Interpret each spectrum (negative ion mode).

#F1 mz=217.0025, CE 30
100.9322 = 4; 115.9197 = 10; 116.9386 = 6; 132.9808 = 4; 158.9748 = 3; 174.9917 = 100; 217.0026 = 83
Reads as inorganic or metal-containing ion. A better scan would help confirm this. RT = 11.0 min

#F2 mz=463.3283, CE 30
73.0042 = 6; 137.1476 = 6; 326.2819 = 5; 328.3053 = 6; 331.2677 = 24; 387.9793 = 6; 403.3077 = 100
Ion formula probably C24H47O8-. RT = 11.1 min

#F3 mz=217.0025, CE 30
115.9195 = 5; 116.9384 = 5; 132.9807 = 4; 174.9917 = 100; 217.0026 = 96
Reads as inorganic or metal-containing ion. A better scan would help confirm this. RT = 11.1 min

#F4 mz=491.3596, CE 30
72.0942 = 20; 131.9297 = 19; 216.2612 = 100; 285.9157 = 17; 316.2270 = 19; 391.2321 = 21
Ion formula probably C26H51O8-. A better scan would help confirm this. Much of the strong signal is not assigned to this ion. RT = 11.0 min

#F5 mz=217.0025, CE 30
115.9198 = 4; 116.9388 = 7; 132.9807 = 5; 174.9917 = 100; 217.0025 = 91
Reads as inorganic or metal-containing ion. A better scan would help confirm this. RT = 11.1 min

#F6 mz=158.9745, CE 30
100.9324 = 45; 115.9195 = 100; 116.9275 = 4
Reads as inorganic or metal-containing ion. RT = 11.1 min

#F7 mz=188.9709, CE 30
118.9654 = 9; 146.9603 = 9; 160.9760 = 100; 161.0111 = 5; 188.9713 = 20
Reads as inorganic or metal-containing ion. RT = 11.0 min

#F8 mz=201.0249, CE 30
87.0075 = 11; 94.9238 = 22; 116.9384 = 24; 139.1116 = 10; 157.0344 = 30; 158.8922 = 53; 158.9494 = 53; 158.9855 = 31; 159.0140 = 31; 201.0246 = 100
Reads as inorganic or metal-containing ion. RT = 11.0 min

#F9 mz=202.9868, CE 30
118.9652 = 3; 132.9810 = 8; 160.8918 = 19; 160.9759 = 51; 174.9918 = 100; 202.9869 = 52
Mass differences fit CO to 174.9918, C2H2O to 160.9759. Tentative formulas, best first: C5H4N2O5P- 0.70. If C5H4N2O5P-: assigned ions: 174.9918 C4H4N2O4P-, 160.9759 C3H2N2O4P-, 132.9810 C2H2N2O3P-. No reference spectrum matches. RT = 11.0 min

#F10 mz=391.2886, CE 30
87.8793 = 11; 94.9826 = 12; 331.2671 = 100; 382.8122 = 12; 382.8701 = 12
Mass differences fit C2H4O2 to 331.2671. Tentative formulas, best first: C21H43O4S- 0.11. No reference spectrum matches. RT = 11.1 min

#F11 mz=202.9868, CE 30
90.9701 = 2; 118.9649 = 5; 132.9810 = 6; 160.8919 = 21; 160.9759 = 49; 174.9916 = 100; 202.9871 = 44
Mass differences fit CO to 174.9916, C2H2O to 160.9759. Tentative formulas, best first: C5H4N2O5P- 0.70. If C5H4N2O5P-: fragment formulas: 174.9916 C4H4N2O4P-, 160.9759 C3H2N2O4P-, 132.9810 C2H2N2O3P-. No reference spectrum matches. RT = 11.1 min

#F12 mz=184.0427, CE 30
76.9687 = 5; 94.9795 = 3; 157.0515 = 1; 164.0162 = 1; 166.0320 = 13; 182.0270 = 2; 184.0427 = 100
Mass differences fit H2O to 166.0320. No confident formula. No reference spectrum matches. RT = 11.0 min

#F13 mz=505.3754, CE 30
95.0702 = 2; 161.9806 = 3; 189.1645 = 2; 251.8961 = 3; 283.9863 = 3; 331.2675 = 13; 445.3543 = 100 "C25H49O6- loss of C2H4O2"; 446.0140 = 2; 447.0984 = 2; 495.2730 = 2
Ion formula probably C27H53O8-. RT = 11.1 min

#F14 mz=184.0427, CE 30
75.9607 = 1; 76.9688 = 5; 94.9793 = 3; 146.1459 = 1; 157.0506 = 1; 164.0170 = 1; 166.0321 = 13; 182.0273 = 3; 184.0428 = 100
Mass differences fit H2O to 166.0321. No confident formula. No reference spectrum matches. RT = 11.0 min

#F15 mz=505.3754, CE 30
98.1273 = 3; 99.1069 = 2; 219.9929 = 2; 302.9988 = 3; 331.2673 = 18; 445.3537 = 100 "C25H49O6- loss of C2H4O2"
Ion formula probably C27H53O8-. RT = 11.1 min

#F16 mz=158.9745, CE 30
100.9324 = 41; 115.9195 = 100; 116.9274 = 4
Reads as inorganic or metal-containing ion. RT = 11.1 min

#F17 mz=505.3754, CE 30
74.0136 = 3; 117.8576 = 3; 119.8753 = 3; 262.9487 = 3; 331.2661 = 13; 445.3540 = 100 "C25H49O6- loss of C2H4O2"
Ion formula probably C27H53O8-. RT = 11.0 min

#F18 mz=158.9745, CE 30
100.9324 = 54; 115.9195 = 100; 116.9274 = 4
Reads as inorganic or metal-containing ion. RT = 11.0 min

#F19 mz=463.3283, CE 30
185.7894 = 10; 190.0818 = 9; 304.2561 = 11; 331.2679 = 13; 403.3061 = 100 "C22H43O6- loss of C2H4O2"
Ion formula probably C24H47O8-. Class: Fatty Acyls. RT = 11.0 min.
Possible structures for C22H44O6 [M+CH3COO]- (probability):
2-hexadecoxy-6-(hydroxymethyl)oxane-3,4,5-triol, CCCCCCCCCCCCCCCCOC1OC(CO)C(O)C(O)C1O (22%)
something else (78%)

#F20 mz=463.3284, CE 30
122.9400 = 6; 129.0255 = 6; 138.1585 = 6; 331.2678 = 7; 403.3072 = 100 "C22H43O6- loss of C2H4O2"; 422.4169 = 7
Ion formula probably C24H47O8-. RT = 11.1 min.
Possible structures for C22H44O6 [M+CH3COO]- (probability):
2-hexadecoxy-6-(hydroxymethyl)oxane-3,4,5-triol, CCCCCCCCCCCCCCCCOC1OC(CO)C(O)C(O)C1O (16%)
something else (84%)

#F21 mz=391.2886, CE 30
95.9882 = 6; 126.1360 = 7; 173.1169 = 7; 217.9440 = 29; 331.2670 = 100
Mass differences fit C2H4O2 to 331.2670. Tentative formulas, best first: C21H43O4S- 0.09. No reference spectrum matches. RT = 11.0 min

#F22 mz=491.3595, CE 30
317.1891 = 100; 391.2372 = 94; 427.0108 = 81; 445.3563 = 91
Ion formula probably C26H51O8-. A better scan would help confirm this. RT = 11.1 min

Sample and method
Organism: Homo sapiens
Acquired on: Thermo Q Exactive HF hybrid Orbitrap
Genotype: HADHA mutant
Material: iPSC-derived cardiomyocytes
Time: 12 days
Treatment: fatty acid supplementation
Method: reversed phase C18, negative mode
Mass range: lowmz
Title: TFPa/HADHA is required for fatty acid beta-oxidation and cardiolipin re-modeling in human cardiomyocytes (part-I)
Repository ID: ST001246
